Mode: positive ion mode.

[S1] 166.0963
124.0869 = 47 (C6H10N3+ (loss of C2H2O));
148.0849 = 10;
166.0979 = 100 (C8H12N3O+ precursor)
Assignment: Likely formula C8H11N3O ([M+H]+, ion C8H12N3O+). This scan alone may not settle the call. Retention 9.9 min.

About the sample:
Organism: Homo sapiens
Mass spectrometer: maXis
This injection: material: facial skin swab; clinical group: healthy; method: C18 reverse phase, ESI positive, maXis; extract: ethanol-water 1:1
Data set: Shiseido skin samples
Tags: skin, beauty products
